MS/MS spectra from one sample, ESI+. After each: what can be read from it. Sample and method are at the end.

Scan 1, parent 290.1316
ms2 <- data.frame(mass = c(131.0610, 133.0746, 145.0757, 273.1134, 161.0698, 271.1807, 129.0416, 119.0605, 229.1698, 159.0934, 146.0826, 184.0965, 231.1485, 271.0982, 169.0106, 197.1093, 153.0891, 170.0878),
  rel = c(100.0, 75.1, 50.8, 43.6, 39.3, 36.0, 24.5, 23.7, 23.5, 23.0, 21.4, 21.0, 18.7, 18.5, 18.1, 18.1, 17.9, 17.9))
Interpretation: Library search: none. Formula candidates: C15H20N3OS+ 0.28. Elutes at 3.4 min.

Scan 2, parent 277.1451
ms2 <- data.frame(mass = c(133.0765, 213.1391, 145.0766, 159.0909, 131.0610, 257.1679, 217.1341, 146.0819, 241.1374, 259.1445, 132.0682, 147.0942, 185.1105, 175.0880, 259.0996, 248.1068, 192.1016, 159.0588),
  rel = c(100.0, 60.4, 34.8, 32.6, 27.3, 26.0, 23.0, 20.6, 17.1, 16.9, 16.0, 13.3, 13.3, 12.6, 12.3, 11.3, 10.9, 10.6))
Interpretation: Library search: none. No formula scored well. Elutes at 3.4 min.

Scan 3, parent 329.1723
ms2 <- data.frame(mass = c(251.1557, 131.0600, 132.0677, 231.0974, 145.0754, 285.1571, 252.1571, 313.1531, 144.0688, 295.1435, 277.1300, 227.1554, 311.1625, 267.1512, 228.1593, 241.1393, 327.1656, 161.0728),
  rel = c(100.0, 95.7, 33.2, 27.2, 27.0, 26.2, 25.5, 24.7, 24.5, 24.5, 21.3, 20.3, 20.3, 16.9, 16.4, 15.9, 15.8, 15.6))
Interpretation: Tentative composition C20H25O4+. This spectrum alone may not be enough to confirm it. Much of the strong signal is not assigned to this ion. Elutes at 3.4 min.

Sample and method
Mass spectrometer: impact
Preparation in this study: Sea surface water extracted on C18 or carbon solid phase; aerosol collected as sea spray; injections of 5-20 uL; reversed-phase LC on Bruker maXis Impact QTOF.
Study design: Marine sea surface water and sea spray aerosol samples were collected over a period of weeks in a mesocosm-type study (CAICE). Surface water was extracted on C18 or carbon (CARB) solid-phase filters and compared with aerosol samples by LC-MS.
Material: sea spray aerosol
Extract: aerosol headspace collection
Method: injection 10 uL
Title: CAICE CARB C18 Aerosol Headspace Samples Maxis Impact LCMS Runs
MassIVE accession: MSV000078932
